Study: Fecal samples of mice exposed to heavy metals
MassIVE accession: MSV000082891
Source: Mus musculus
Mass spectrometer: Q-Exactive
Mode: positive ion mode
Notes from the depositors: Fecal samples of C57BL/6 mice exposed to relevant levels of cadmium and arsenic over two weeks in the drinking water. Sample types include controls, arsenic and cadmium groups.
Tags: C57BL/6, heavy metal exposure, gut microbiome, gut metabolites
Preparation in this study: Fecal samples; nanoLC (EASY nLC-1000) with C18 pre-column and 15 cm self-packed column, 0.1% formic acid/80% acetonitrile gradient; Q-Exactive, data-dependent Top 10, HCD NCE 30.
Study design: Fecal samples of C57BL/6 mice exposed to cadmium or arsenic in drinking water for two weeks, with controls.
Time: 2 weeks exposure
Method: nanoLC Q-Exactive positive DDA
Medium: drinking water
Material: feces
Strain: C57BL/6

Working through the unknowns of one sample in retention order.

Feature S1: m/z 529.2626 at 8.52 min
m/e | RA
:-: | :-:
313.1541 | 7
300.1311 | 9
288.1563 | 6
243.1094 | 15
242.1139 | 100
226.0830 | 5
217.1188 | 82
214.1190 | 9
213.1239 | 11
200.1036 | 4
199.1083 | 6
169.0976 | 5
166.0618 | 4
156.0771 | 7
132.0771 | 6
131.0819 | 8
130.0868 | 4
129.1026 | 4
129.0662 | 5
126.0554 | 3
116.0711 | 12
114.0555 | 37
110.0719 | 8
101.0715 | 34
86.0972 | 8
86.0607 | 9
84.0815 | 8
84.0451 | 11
Low-mass fragments fit 156.0771 C6H10N3O2+, 131.0819 C5H11N2O2+, 116.0711 C5H10NO2+, 114.0555 C5H8NO2+, 101.0715 C4H9N2O+, 86.0972 C5H12N+, 86.0607 C4H8NO+, 84.0815 C5H10N+, 84.0451 C4H6NO+. No confident formula. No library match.

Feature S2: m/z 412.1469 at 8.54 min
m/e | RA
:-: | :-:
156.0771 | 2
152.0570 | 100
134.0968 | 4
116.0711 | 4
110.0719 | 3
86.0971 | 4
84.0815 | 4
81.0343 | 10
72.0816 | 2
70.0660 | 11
Low-mass fragments fit 81.0343 C5H5O+, 70.0660 C4H8N+. No confident formula. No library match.

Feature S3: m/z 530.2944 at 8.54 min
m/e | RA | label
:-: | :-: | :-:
371.2041 | 10 | C15H27N6O5+
354.1779 | 6 | C15H24N5O5+
337.1512 | 12 | C15H21N4O5+
336.1675 | 7 | 
300.1308 | 68 | C11H18N5O5+
285.1565 | 6 | 
283.1044 | 23 | C11H15N4O5+
266.0776 | 7 | C11H12N3O5+
265.0938 | 7 | 
243.1091 | 100 | 
242.1141 | 9 | C10H16N3O4+
226.0826 | 42 | C9H12N3O4+
217.1187 | 9 | C9H17N2O4+
213.1238 | 16 | C10H17N2O3+
209.0563 | 13 | C9H9N2O4+
184.0725 | 6 | C7H10N3O3+
156.0770 | 6 | C6H10N3O2+
132.0771 | 50 | C4H10N3O2+
129.1027 | 8 | C6H13N2O+
116.0711 | 11 | C5H10NO2+
115.0508 | 7 | C4H7N2O2+
114.0667 | 6 | C4H8N3O+
114.0554 | 5 | C5H8NO2+
101.0715 | 7 | C4H9N2O+
87.0560 | 18 | C3H7N2O+
86.0971 | 12 | C5H12N+
84.0815 | 6 | C5H10N+
84.0451 | 7 | C4H6NO+
Tentative composition C22H40N7O8+.
Ranked candidates for C22H39N7O8 [M+H]+: CCC(C)C(NC(=O)C(NC(=O)CNC(=O)CNC(=O)CN)C(C)C)C(=O)NC(CCC(N)=O)C(=O)O: 0.06; CCC(C)C(NC(=O)C(NC(=O)CNC(=O)C(CC(N)=O)NC(=O)C(N)CCC(N)=O)C(C)C)C(=O)O (in silico): 0.05; not listed: 0.89

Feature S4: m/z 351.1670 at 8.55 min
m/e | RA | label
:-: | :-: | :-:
351.1666 | 49 | precursor
334.1404 | 3 | 
333.1451 | 2 | 
248.1401 | 7 | C13H18N3O2+
222.1492 | 3 | 
201.0987 | 2 | 
191.0567 | 3 | 
183.1188 | 2 | 
177.0549 | 100 | C10H9O3+
175.1193 | 42 | C6H15N4O2+
158.0927 | 10 | C6H12N3O2+
157.1088 | 3 | 
145.0286 | 4 | C9H5O2+
130.0866 | 3 | 
129.1027 | 3 | 
116.0710 | 35 | C5H10NO2+
114.1031 | 3 | 
112.0874 | 4 | 
110.0718 | 2 | 
101.0715 | 3 | 
86.0971 | 6 | C5H12N+
84.0815 | 7 | C5H10N+
84.0451 | 4 | 
72.0816 | 5 | C4H10N+
70.0659 | 28 | C4H8N+
C16H23N4O5+; most likely C16H22N4O5 as [M+H]+. No structure assigned. A better scan would help confirm this.

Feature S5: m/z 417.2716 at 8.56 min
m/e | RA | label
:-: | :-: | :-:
329.1263 | 2 | 
320.1210 | 3 | 
307.1132 | 3 | 
300.1922 | 4 | C14H26N3O4+
284.1610 | 2 | 
255.1710 | 2 | 
217.1551 | 55 | C10H21N2O3+
201.1238 | 85 | C9H17N2O3+
199.1446 | 3 | 
173.1288 | 100 | C8H17N2O2+
171.1496 | 6 | C9H19N2O+
156.0770 | 3 | 
147.1132 | 4 | C6H15N2O2+
130.0867 | 5 | C6H12NO2+
129.1027 | 4 | 
128.1075 | 2 | 
118.0867 | 4 | C5H12NO2+
116.0711 | 10 | C5H10NO2+
110.0718 | 5 | C5H8N3+
101.0715 | 5 | C4H9N2O+
86.0971 | 18 | C5H12N+
84.0815 | 8 | C5H10N+
84.0451 | 3 | 
74.0608 | 4 | 
72.0816 | 71 | C4H10N+
70.0660 | 14 | C4H8N+
C19H37N4O6+; most likely C19H36N4O6 as [M+H]+. No structure assigned.

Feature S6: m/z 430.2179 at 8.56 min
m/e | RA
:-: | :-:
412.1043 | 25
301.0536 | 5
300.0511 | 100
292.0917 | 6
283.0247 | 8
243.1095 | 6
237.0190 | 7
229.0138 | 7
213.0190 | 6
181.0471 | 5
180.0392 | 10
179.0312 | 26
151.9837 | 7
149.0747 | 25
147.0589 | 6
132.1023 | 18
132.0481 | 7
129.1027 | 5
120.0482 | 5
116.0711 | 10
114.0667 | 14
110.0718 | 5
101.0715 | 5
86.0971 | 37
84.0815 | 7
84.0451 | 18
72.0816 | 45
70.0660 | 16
Low-mass fragments fit 116.0711 C5H10NO2+, 86.0971 C5H12N+, 84.0815 C5H10N+, 84.0451 C4H6NO+, 72.0816 C4H10N+, 70.0660 C4H8N+. Often a marker: 86.0971 (leucine or isoleucine immonium), 84.0451 (glutamate or glutamine fragment), 70.0660 (proline immonium); isomers are possible. No confident formula. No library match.

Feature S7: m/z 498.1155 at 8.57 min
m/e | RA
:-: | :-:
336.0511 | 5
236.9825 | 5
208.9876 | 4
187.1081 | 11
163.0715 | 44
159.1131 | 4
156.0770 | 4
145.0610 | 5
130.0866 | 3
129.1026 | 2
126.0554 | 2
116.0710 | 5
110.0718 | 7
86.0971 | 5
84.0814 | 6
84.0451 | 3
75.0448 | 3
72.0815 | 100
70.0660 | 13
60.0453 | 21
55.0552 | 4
Low-mass fragments fit 145.0610 C5H9N2O3+, 116.0710 C5H10NO2+, 86.0971 C5H12N+, 84.0814 C5H10N+, 72.0815 C4H10N+, 70.0660 C4H8N+, 60.0453 C2H6NO+. No confident formula. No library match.

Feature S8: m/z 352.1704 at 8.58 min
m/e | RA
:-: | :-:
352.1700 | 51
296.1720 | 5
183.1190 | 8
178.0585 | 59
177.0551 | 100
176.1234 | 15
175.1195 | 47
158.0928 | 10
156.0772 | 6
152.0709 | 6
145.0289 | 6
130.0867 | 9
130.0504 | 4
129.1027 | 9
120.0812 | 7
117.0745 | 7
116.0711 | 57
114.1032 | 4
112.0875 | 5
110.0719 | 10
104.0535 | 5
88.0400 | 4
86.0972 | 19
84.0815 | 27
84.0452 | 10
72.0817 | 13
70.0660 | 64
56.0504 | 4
Low-mass fragments fit 158.0928 C6H12N3O2+, 156.0772 C6H10N3O2+, 120.0812 C8H10N+, 116.0711 C5H10NO2+, 86.0972 C5H12N+, 84.0815 C5H10N+, 84.0452 C4H6NO+, 72.0817 C4H10N+, 70.0660 C4H8N+. Often a marker: 86.0972 (leucine or isoleucine immonium), 84.0815 (lysine or pipecolate immonium), 70.0660 (proline immonium); isomers are possible. No confident formula. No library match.

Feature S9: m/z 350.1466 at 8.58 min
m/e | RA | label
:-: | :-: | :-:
332.1360 | 79 | C15H18N5O4+ (loss of H2O)
315.0982 | 6 | 
304.1852 | 18 | 
304.1408 | 11 | C14H18N5O3+ (loss of CH2O2)
303.1825 | 26 | 
288.1722 | 7 | 
286.1306 | 19 | C14H16N5O2+ (loss of CH2O2 + H2O)
244.1664 | 9 | 
205.1173 | 7 | 
203.0561 | 13 | C9H7N4O2+
201.1241 | 24 | C9H17N2O3+
191.0569 | 82 | C8H7N4O2+
177.0551 | 85 | C10H9O3+
175.1197 | 40 | C6H15N4O2+
158.0919 | 8 | 
156.0770 | 9 | C6H10N3O2+
147.1133 | 6 | C6H15N2O2+
130.0867 | 9 | C6H12NO2+
129.1026 | 14 | C6H13N2O+
120.0813 | 11 | C8H10N+
116.0711 | 50 | C5H10NO2+
110.0718 | 16 | C5H8N3+
88.0400 | 8 | C3H6NO2+
86.0972 | 63 | C5H12N+
84.0816 | 34 | C5H10N+
84.0452 | 11 | C4H6NO+
72.0816 | 24 | C4H10N+
70.0660 | 100 | C4H8N+
C15H20N5O5+; most likely C15H19N5O5 as [M+H]+. No structure assigned.

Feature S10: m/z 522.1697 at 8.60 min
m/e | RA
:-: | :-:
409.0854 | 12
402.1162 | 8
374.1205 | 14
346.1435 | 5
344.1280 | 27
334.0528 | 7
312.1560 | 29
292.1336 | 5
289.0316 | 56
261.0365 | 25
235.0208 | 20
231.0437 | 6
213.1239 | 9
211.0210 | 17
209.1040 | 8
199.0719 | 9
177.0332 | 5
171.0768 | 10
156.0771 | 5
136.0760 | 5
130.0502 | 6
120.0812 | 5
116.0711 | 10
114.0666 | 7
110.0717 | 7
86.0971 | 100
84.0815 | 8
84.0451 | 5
Low-mass fragments fit 171.0768 C7H11N2O3+, 156.0771 C6H10N3O2+, 130.0502 C5H8NO3+, 120.0812 C8H10N+, 116.0711 C5H10NO2+, 86.0971 C5H12N+, 84.0815 C5H10N+. Often a marker: 86.0971 (leucine or isoleucine immonium); isomers are possible. No confident formula. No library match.

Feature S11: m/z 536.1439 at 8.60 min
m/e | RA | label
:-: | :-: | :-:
320.0597 | 5 | 
289.1192 | 5 | 
230.0487 | 29 | C9H12NO4S+
213.0222 | 39 | C9H9O4S+
187.0606 | 4 | 
179.0583 | 3 | 
177.0550 | 3 | 
159.0921 | 17 | 
156.0771 | 5 | 
145.0500 | 10 | C6H9O4+
141.0008 | 100 | C6H5O2S+
130.0655 | 4 | 
127.0395 | 32 | C6H7O3+
126.0555 | 3 | 
116.0711 | 7 | C5H10NO2+
114.0668 | 5 | 
110.0719 | 9 | 
109.0290 | 7 | C6H5O2+
103.0396 | 14 | C4H7O3+
99.0447 | 6 | C5H7O2+
97.0291 | 11 | C5H5O2+
86.0972 | 7 | C5H12N+
85.0292 | 16 | C4H5O2+
84.0815 | 9 | C5H10N+
84.0452 | 5 | C4H6NO+
74.0609 | 3 | 
72.0816 | 6 | C4H10N+
70.0660 | 23 | C4H8N+
Tentative composition C21H30NO13S+.

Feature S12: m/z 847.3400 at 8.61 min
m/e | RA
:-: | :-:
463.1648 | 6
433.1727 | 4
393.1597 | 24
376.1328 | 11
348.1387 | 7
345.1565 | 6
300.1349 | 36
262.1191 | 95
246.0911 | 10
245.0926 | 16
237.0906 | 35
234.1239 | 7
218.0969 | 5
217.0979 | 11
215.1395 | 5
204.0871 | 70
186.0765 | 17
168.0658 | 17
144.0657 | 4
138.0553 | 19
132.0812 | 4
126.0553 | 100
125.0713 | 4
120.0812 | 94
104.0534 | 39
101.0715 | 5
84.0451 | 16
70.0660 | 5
Low-mass fragments fit 120.0812 C8H10N+, 84.0451 C4H6NO+. Often a marker: 120.0812 (phenylalanine immonium), 84.0451 (glutamate or glutamine fragment); isomers are possible. No confident formula. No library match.

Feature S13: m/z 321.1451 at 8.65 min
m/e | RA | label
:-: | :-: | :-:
321.1479 | 6 | precursor
303.2067 | 2 | 
237.0985 | 2 | 
164.0935 | 25 | 
156.0770 | 5 | 
152.0570 | 34 | 
144.1022 | 100 | C7H14NO2+
136.0760 | 2 | 
130.0867 | 4 | C6H12NO2+
130.0504 | 2 | 
129.1026 | 2 | 
126.0918 | 15 | C7H12NO+
120.0812 | 3 | 
116.0711 | 14 | C5H10NO2+
114.0667 | 3 | 
110.0718 | 8 | 
101.0604 | 3 | 
98.0970 | 5 | C6H12N+
97.0290 | 5 | C5H5O2+
86.0972 | 11 | C5H12N+
84.0815 | 17 | C5H10N+
84.0451 | 4 | 
74.0609 | 2 | 
72.0817 | 9 | C4H10N+
70.0660 | 19 | C4H8N+
C16H21N2O5+; most likely C16H20N2O5 as [M+H]+. No structure assigned. Likely class: Carboxylic acids and derivatives.

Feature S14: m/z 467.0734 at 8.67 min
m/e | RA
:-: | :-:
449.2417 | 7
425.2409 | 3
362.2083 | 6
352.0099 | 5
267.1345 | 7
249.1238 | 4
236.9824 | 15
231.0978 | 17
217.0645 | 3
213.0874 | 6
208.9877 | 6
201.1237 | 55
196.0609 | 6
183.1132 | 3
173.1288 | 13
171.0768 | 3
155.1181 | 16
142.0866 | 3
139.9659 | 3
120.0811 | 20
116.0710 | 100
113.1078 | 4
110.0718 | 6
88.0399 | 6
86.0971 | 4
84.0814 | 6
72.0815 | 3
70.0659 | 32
Low-mass fragments fit 120.0811 C8H10N+, 116.0710 C5H10NO2+, 88.0399 C3H6NO2+, 84.0814 C5H10N+, 70.0659 C4H8N+. Often a marker: 120.0811 (phenylalanine immonium), 70.0659 (proline immonium); isomers are possible. Formula candidates: C14H21N4O10P2+, score 0.25. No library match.

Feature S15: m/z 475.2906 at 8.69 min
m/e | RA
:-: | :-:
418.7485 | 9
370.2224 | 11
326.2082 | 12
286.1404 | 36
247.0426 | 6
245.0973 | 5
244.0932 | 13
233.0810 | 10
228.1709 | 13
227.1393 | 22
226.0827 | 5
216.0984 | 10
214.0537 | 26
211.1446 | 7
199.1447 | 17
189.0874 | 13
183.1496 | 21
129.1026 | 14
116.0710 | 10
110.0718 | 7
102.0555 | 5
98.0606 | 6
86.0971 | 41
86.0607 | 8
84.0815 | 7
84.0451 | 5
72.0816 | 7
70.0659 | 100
Low-mass fragments fit 116.0710 C5H10NO2+, 102.0555 C4H8NO2+, 98.0606 C5H8NO+, 86.0971 C5H12N+, 86.0607 C4H8NO+, 84.0815 C5H10N+, 72.0816 C4H10N+, 70.0659 C4H8N+. Often a marker: 86.0971 (leucine or isoleucine immonium), 70.0659 (proline immonium); isomers are possible. No confident formula. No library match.

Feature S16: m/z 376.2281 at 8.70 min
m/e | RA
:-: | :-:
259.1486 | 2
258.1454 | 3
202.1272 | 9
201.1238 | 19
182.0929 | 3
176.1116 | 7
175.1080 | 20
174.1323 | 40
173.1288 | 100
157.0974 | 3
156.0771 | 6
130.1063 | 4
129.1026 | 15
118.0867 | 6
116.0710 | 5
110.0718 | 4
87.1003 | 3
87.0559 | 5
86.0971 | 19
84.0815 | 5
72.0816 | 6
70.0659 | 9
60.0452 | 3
Low-mass fragments fit 156.0771 C6H10N3O2+, 118.0867 C5H12NO2+, 87.0559 C3H7N2O+, 86.0971 C5H12N+, 84.0815 C5H10N+, 72.0816 C4H10N+, 70.0659 C4H8N+. Often a marker: 86.0971 (leucine or isoleucine immonium); isomers are possible. No confident formula. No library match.

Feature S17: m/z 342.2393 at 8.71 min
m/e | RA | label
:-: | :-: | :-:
342.2398 | 37 | precursor
325.2132 | 8 | C17H29N2O4+ (loss of NH3)
305.1362 | 4 | 
296.2332 | 6 | C16H30N3O2+ (loss of CH2O2)
266.1257 | 6 | 
229.1551 | 62 | C11H21N2O3+
227.1759 | 4 | 
223.1164 | 7 | 
211.1447 | 21 | C11H19N2O2+
199.1810 | 20 | C11H23N2O+
198.1284 | 8 | C14H16N+
183.1499 | 5 | C10H19N2O+
156.0771 | 5 | C6H10N3O2+
130.0866 | 5 | C6H12NO2+
130.0655 | 5 | C9H8N+
129.1026 | 5 | C6H13N2O+
120.0660 | 10 | C4H10NO3+
116.0711 | 37 | C5H10NO2+
114.0918 | 7 | C6H12NO+
114.0667 | 14 | C4H8N3O+
110.0718 | 21 | C5H8N3+
102.0556 | 6 | C4H8NO2+
86.0971 | 51 | C5H12N+
84.0815 | 19 | C5H10N+
84.0451 | 5 | C4H6NO+
74.0609 | 8 | C3H8NO+
72.0816 | 8 | C4H10N+
70.0659 | 100 | C4H8N+
C17H32N3O4+; most likely C17H31N3O4 as [M+H]+. No structure assigned. Likely class: Carboxylic acids and derivatives.
Ranked candidates for C17H31N3O4 [M+H]+: diprotin A, CCC(C)C(N)C(=O)N1CCCC1C(=O)NC(C(=O)O)C(C)CC: 0.13; Ile-Leu-Pro, CCC(C)C(N)C(=O)NC(CC(C)C)C(=O)N1CCCC1C(=O)O: 0.05; Ile-Ile-Pro, CCC(C)C(N)C(=O)NC(C(=O)N1CCCC1C(=O)O)C(C)CC: 0.04; not listed: 0.78

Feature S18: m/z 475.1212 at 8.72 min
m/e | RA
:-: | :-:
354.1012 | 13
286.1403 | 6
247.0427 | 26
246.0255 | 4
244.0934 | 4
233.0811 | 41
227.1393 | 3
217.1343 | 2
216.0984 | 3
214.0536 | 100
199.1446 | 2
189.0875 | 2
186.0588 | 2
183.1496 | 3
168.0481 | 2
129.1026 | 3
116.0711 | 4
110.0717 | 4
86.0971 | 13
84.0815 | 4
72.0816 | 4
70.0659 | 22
Low-mass fragments fit 86.0971 C5H12N+, 70.0659 C4H8N+. Often a marker: 70.0659 (proline immonium); isomers are possible. No confident formula. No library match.

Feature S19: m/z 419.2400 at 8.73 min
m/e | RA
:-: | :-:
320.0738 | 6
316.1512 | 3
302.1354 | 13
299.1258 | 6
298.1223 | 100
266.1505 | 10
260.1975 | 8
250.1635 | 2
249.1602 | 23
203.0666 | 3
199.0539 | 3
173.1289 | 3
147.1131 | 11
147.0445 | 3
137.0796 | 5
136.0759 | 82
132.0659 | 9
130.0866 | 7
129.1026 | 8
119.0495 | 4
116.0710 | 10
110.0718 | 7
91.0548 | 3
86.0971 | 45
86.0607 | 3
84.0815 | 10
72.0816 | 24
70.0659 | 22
Low-mass fragments fit 147.1131 C6H15N2O2+, 132.0659 C5H10NO3+, 116.0710 C5H10NO2+, 86.0971 C5H12N+, 84.0815 C5H10N+, 72.0816 C4H10N+, 70.0659 C4H8N+. Often a marker: 86.0971 (leucine or isoleucine immonium), 70.0659 (proline immonium); isomers are possible. No confident formula. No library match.
